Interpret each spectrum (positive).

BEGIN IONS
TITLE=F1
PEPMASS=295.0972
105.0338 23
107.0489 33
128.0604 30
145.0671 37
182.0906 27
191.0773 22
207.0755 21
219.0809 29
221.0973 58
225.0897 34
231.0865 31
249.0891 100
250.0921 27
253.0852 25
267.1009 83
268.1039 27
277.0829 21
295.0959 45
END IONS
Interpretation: Ion formula probably C18H15O4+. tR 224 s.

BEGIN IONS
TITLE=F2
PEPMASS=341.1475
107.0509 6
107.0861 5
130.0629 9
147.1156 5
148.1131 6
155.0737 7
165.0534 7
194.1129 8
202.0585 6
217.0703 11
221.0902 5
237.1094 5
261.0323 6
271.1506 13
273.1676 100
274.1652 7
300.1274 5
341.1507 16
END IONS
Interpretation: Ion formula probably C17H22N2NaO4+. Another ion of the same compound would help confirm this. Much of the strong signal is not assigned to this ion. tR 232 s.

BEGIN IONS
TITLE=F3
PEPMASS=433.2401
93.0697 4 C7H9+
145.0267 4
177.0557 6
211.0649 4
303.1776 5 C13H28NaO6+ (loss of C6H10O3)
333.1768 4
351.1835 7
361.2197 100 C16H34NaO7+ (loss of C3H4O2)
362.2224 20
363.2260 6
433.2410 99 precursor
END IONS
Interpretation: Ion formula probably C19H38NaO9+. (p = 0.86). tR 246 s.
Candidates for C19H38O9 [M+Na]+, with the chance of each: 0.22 CCCCOCCOCCOCCOCCOCCOCCOCCC(=O)O | 0.78 not listed

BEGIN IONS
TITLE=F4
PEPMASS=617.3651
116.0723 15
169.1323 21
177.0553 34 C10H9O3+
196.1428 16 C8H16N6+•
197.1280 48 C10H17N2O2+
207.0689 15 C14H9NO+•
214.1559 82
215.1574 17
224.1386 35 C11H18N3O2+
242.1520 56
263.1388 100 C14H19N2O3+
264.1436 16
338.2040 21 C12H28N5O6+
355.2316 39
356.2357 24
378.1321 15
456.3138 15 C29H38N5+ (loss of C2H11NO7)
463.1762 18
END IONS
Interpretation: Likely formula C31H48N6O7 ([M+H]+, ion C31H49N6O7+). Class: Polypeptides. This scan alone may not settle the call. (p = 0.88). tR 246 s.

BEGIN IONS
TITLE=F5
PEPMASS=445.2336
137.0602 74 C8H9O2+
138.0624 7
151.0749 4 C9H11O2+
179.0717 20
207.1245 4
250.1447 100 C14H20NO3+ (loss of C10H13NO3)
251.1460 17
267.1711 57 C14H23N2O3+ (loss of C10H10O3)
268.1742 12
445.2299 6 precursor
END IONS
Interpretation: [M+H]+ of C24H32N2O6; best candidate, uncertain: JBIR-94, COc1cc(CCC(=O)NCCCCNC(=O)CCc2ccc(O)c(OC)c2)ccc1O. Class: Phenols. (p = 0.65). tR 225 s.
Candidates for C24H32N2O6 [M+H]+, with the chance of each: 0.65 JBIR-94, COc1cc(CCC(=O)NCCCCNC(=O)CCc2ccc(O)c(OC)c2)ccc1O | 0.35 not listed

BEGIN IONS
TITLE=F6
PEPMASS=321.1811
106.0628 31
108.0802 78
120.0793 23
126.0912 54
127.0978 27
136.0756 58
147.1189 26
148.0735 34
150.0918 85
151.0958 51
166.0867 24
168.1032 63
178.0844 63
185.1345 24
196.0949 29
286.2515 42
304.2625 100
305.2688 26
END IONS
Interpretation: Ion formula probably C17H25N2O4+. tR 241 s.

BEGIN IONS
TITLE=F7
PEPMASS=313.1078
107.0486 60 C7H7O+
108.0505 16
145.0643 18 C10H9O+ (loss of C8H8O4)
161.0605 17 C10H9O2+ (loss of C8H8O3)
173.0638 33
179.0866 17
197.0954 24 C14H13O+ (loss of C4H4O4)
207.0820 33
210.0710 21
221.0975 50
225.0918 88 C15H13O2+ (loss of C3H4O3)
231.0796 23 C17H11O+ (loss of CH6O4)
249.0909 70 C17H13O2+ (loss of CH2O2 + H2O)
250.0947 19
253.0885 23
267.1009 100 C17H15O3+ (loss of CH2O2)
277.0845 34 C18H13O3+ (loss of 2 H2O)
295.0954 34 C18H15O4+ (loss of H2O)
END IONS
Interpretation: Likely formula C18H16O5 ([M+H]+, ion C18H17O5+). (p = 0.87). tR 225 s.

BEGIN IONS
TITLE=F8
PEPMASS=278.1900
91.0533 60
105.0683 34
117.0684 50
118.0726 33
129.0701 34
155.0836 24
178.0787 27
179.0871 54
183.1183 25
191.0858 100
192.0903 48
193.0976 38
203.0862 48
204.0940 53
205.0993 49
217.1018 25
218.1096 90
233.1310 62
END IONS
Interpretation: Ion formula C20H24N+; adduct and structure open. tR 244 s.

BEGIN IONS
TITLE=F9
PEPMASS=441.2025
117.0332 5 C8H5O+
124.0406 4
137.0597 5 C8H9O2+
145.0286 42 C9H5O2+
146.0311 8
149.0598 12 C9H9O2+
177.0544 100 C10H9O3+ feruloyl acylium
178.0587 18
187.0735 4
213.0583 4
259.0992 5
265.1545 12 C14H21N2O3+ (loss of C10H8O3)
267.1716 5 C14H23N2O3+ (loss of C10H6O3)
277.2182 5
439.1732 6
END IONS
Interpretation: [M+H]+ of C24H28N2O6, probably Diferuloyl putrescine, COc1cc(C=CC(=O)NCCCCNC(=O)C=Cc2ccc(O)c(OC)c2)ccc1O. Class: Cinnamic acids and derivatives. (p = 0.79). tR 241 s.
Candidates for C24H28N2O6 [M+H]+, with the chance of each: 0.79 Diferuloyl putrescine, COc1cc(C=CC(=O)NCCCCNC(=O)C=Cc2ccc(O)c(OC)c2)ccc1O | 0.21 not listed

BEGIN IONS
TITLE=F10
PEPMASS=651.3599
120.0810 13 C8H10N+
229.1562 12 C14H19N3+•
263.1388 17 C14H19N2O3+
264.1230 34 C14H18NO4+
276.0692 14
282.1338 100 C14H20NO5+
283.1376 14
311.1751 21 C19H23N2O2+
341.1856 20 C20H25N2O3+
359.1983 20 C20H27N2O4+
369.1784 18
371.1459 14 C16H23N2O8+
377.2047 14
395.2185 40 C20H31N2O6+
405.2019 14 C21H29N2O6+
407.1909 42
423.2127 39 C21H31N2O7+
536.2959 13 C27H42N3O8+ (loss of C5H9NO2)
END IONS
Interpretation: Likely formula C32H50N4O10 ([M+H]+, ion C32H51N4O10+). This scan alone may not settle the call. (p = 0.86). tR 230 s.
Candidates for C32H50N4O10 [M+H]+, with the chance of each: 0.14 CC(C)CC(NC(=O)C(Cc1ccccc1)NCC(=O)C(O)C(O)C(O)CO)C(=O)NC(CC(C)C)C(=O)N1CCCC1C(=O)O (in silico) | 0.86 not listed

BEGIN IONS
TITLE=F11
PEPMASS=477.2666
137.0572 5
145.0984 5
253.1171 4
271.1220 5 C19H15N2+
333.1707 6
334.1810 5 C22H24NO2+ (loss of C6H10FN3)
351.1858 9
352.1866 7
369.0627 7
369.1935 9
370.1960 5 C26H25FN+ (loss of C2H9N3O2)
405.2446 77 C25H30FN4+ (loss of C3H4O2)
406.2492 23
419.2673 5
474.2525 6
475.2632 4
475.2929 6
477.2662 100 precursor
END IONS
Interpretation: Ion formula probably C28H34FN4O2+. (p = 0.52). tR 251 s.

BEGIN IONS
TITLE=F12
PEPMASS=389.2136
317.1937 100 C14H30NaO6+ (loss of C3H4O2)
318.1951 12
319.1969 5
323.0912 7
351.0887 4
389.2144 57 precursor
END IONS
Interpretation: Likely formula C17H34O8 ([M+Na]+, ion C17H34NaO8+). This scan alone may not settle the call. (p = 0.75). tR 238 s.
Candidates for C17H34O8 [M+Na]+, with the chance of each: 0.23 CCCCOCCOCCOCCOCCOCCOCCC(=O)O | 0.77 not listed

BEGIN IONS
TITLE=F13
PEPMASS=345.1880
120.0788 5
145.1007 13 C11H13+
147.1179 4
157.1007 6 C12H13+ (loss of C3H17NaO7)
159.1164 9 C12H15+ (loss of C3H15NaO7)
161.1343 5
171.1165 4 C13H15+ (loss of C2H15NaO7)
217.1221 5 C14H17O2+ (loss of CH13NaO5)
265.1957 4
273.1674 100 C12H26NaO5+ (loss of C3H4O2)
274.1708 20
311.1994 5
329.2116 4
345.1871 64 precursor
END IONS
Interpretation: Likely formula C15H30O7 ([M+Na]+, ion C15H30NaO7+). This scan alone may not settle the call. (p = 0.90). tR 226 s.
Candidates for C15H30O7 [M+Na]+, with the chance of each: 0.20 CC(O)COC(C)COC(C)COC(C)COCCC(=O)O | 0.11 CC(O)COC(C)COC(C)COC(C)COC(C)C(=O)O (in silico) | 0.06 CCCCOCCOCCOCCOCCOCCC(=O)O | 0.63 not listed

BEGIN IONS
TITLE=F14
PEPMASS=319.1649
105.0691 12 C8H9+
107.0488 88 C7H7O+
108.0557 12
121.0619 13
133.0647 100 C9H9O+ (loss of C8H14N2O3)
145.0647 29 C10H9O+ (loss of C7H14N2O3)
148.0762 21 C9H10NO+ (loss of C8H13NO3)
149.0882 13
159.0810 21 C11H11O+ (loss of C6H12N2O3)
166.0859 16 C9H12NO2+ (loss of C8H11NO2)
176.0689 15
178.0810 10
194.0793 35
245.0919 14 C13H13N2O3+ (loss of C4H10O)
248.0855 21
259.1380 10
263.1060 18
264.1097 13 C13H16N2O4+•
END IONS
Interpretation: Likely formula C17H22N2O4 ([M+H]+, ion C17H23N2O4+). (p = 0.79). tR 233 s.

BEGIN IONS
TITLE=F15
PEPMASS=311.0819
92.0494 18 C6H6N+
108.0439 50 C6H6NO+
109.0472 4
127.0496 7 C5H7N2O2+ (loss of C7H8N2O2S)
141.0537 6 C7H9O3+ (loss of C5H6N4OS)
154.0617 15 C6H8N3O2+ (loss of C6H7NO2S)
155.0681 6
156.0115 34 C6H6NO2S+ (loss of C6H9N3O2)
156.0773 100 C6H10N3O2+ (loss of C6H5NO2S)
157.0782 10
173.0592 17
218.0230 12 C6H8N3O4S+ (loss of C6H7N)
230.0797 8
245.1033 13 C12H13N4O2+ (loss of H2O2S)
311.0811 11 precursor
END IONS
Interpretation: [M+H]+ of C12H14N4O4S, probably Sulfadimethoxine, COc1cc(NS(=O)(=O)c2ccc(N)cc2)nc(OC)n1. Class: Benzene and substituted derivatives. (p = 0.77). tR 236 s.
Candidates for C12H14N4O4S [M+H]+, with the chance of each: 0.77 Sulfadimethoxine, COc1cc(NS(=O)(=O)c2ccc(N)cc2)nc(OC)n1 | 0.09 sulphamoprine, COc1cc(OC)nc(NS(=O)(=O)c2ccc(N)cc2)n1 | 0.05 Sulfadoxine, COc1ncnc(NS(=O)(=O)c2ccc(N)cc2)c1OC | 0.09 not listed

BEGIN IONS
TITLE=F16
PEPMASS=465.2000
107.0877 5
109.0990 5
110.0703 43
120.0820 12
121.0282 5 C7H5O2+
121.0626 5 C6H10NaO+
127.0837 5 C4H12N2NaO+
147.1139 7
156.0777 42 C9H11NNa+
165.0738 6
278.1897 7 C20H24N+ (loss of C4H6NNaO6)
301.1188 5
391.2302 14
392.2337 5
450.1745 5 C23H27N2NaO6+•
462.2986 10
463.2597 13
465.1999 100 precursor
END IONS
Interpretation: Likely formula C24H30N2O6 ([M+Na]+, ion C24H30N2NaO6+). Another ion of the same compound would help confirm this. (p = 0.75). tR 237 s.

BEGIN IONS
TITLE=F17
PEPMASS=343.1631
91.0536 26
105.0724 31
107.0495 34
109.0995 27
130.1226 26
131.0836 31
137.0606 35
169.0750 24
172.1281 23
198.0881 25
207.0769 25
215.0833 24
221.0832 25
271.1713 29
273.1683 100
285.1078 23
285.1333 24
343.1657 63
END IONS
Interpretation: Small ions: 107.0495 C7H7O+, 91.0536 C7H7+. Often a marker: 91.0536 (benzyl or tropylium); isomers are possible. No formula scored well. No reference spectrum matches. tR 240 s.

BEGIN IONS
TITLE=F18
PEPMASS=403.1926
118.0505 7
146.0960 14
147.0421 6
147.0987 5
165.0626 5
238.0592 5
247.0576 5
273.1368 6
273.1673 10 C12H26NaO5+ (loss of C5H6O4)
331.1719 100 C14H28NaO7+ (loss of C3H4O2)
332.1786 14
345.1887 12
351.2322 6
357.1886 6 C16H30NaO7+ (loss of CH2O2)
359.2404 8
385.1594 5
401.2531 7
403.1935 78 precursor
END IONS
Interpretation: Ion formula probably C17H32NaO9+. This scan alone may not settle the call. (p = 0.61). tR 244 s.
Candidates for C17H32O9 [M+Na]+, with the chance of each: 0.11 C=CCOCCOCCOCCOCCOCCOCCOCC(=O)O | 0.07 C=COCCOCCOCCOCCOCCOCCOCCC(=O)O | 0.82 not listed

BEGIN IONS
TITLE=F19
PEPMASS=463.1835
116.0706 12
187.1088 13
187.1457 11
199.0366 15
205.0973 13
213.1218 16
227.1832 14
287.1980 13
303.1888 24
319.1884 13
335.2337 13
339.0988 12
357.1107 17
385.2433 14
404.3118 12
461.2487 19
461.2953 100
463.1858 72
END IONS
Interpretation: Ion formula C24H28N2NaO6+; adduct and structure open. Another ion of the same compound would help confirm this. tR 243 s.

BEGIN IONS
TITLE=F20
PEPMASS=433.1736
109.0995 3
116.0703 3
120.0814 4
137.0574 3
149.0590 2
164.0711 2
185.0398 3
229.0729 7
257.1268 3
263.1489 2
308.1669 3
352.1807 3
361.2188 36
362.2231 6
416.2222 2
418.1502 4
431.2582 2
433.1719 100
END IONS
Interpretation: Ion formula probably C23H26N2NaO5+. This scan alone may not settle the call. tR 242 s.

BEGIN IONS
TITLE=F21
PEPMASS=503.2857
109.0996 8
110.0695 7
112.1101 8
116.0705 49 C5H10NO2+
117.0778 9
120.0807 29 C8H10N+
151.0446 8
167.0735 12 C12H9N+•
169.1328 24 C9H17N2O+
177.0598 8
197.1272 12 C10H17N2O2+
213.1593 100 C11H21N2O2+
214.1659 11
241.1566 36 C15H19N3+•
263.1387 13 C14H19N2O3+
264.1420 8
273.1194 6 C10H17N4O5+
379.1660 7
END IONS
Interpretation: Likely formula C26H38N4O6 ([M+H]+, ion C26H39N4O6+). This scan alone may not settle the call. (p = 0.88). tR 229 s.

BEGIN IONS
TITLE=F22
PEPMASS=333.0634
107.0485 100 C7H7O+
119.0851 17 C9H11+
145.0655 33 C10H9O+ (loss of C2H5N4NaO3S)
221.0940 22
231.0813 87 C10H14N3NaS+•
232.0865 17
243.1126 18
249.0897 29
257.1298 41
259.0759 37 C11H14N3NaOS+•
260.0826 24
276.0736 18
277.0851 66
278.0901 27
285.1241 21
295.0975 21
296.2578 19
333.0647 51 precursor
END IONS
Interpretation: [M+Na]+ of C12H14N4O4S, probably Sulfadimethoxine, COc1cc(NS(=O)(=O)c2ccc(N)cc2)nc(OC)n1. Another ion of the same compound would help confirm this. (p = 0.74). tR 234 s.

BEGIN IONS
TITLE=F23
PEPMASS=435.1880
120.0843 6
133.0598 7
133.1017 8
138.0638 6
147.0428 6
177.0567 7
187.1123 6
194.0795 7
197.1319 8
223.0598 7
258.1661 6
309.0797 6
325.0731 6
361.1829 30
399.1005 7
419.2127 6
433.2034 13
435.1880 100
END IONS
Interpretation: Ion formula probably C23H28N2NaO5+. Another ion of the same compound would help confirm this. tR 233 s.

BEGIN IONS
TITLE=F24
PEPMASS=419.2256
167.0687 4 C7H12NaO3+
347.2045 100
348.2083 15
349.2110 5
361.2193 4 C16H34NaO7+ (loss of C2H2O2)
419.2250 68 precursor
END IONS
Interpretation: Likely formula C18H36O9 ([M+Na]+, ion C18H36NaO9+). Class: Carboxylic acids and derivatives. (p = 0.85). tR 228 s.
Candidates for C18H36O9 [M+Na]+, with the chance of each: 0.06 CCCOCCOCCOCCOCCOCCOCCOCCC(=O)O | 0.04 O=C(O)CCOCCCOCCCOCCCOCCCOCC(O)CO (in silico) | 0.04 CC(C)OCCOCCOCCOCCOCCOCCOCCC(=O)O | 0.03 COCCOCCOCCOCCOCCCOCCCOCCC(=O)O (in silico) | 0.83 not listed

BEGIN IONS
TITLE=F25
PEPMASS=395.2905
93.0690 40 C7H9+
120.0794 59
121.0835 36
121.1014 46 C9H13+
131.0859 35 C10H11+
147.0825 64
151.0756 44 C9H11O2+
163.0751 52 C10H11O2+
173.0956 42 C12H13O+
175.0750 54 C11H11O2+
201.0886 67
201.1275 33 C14H17O+ (loss of C8H22N2O3)
243.1739 57
253.1581 56
271.1695 48
342.2422 87 C22H32NO2+ (loss of 2 H2O + NH3)
359.2675 75 C22H35N2O2+ (loss of 2 H2O)
377.2781 100 C22H37N2O3+ (loss of H2O)
END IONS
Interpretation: Ion formula probably C22H39N2O4+. (p = 0.54). tR 226 s.

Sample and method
Sample origin: Mus musculus
Acquired on: maXis
Treatment: drinking water only (control)
Material: feces
Method: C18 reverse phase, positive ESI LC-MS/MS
Time: day after treatment: d11
Treatment stage: Post-treatment
Repository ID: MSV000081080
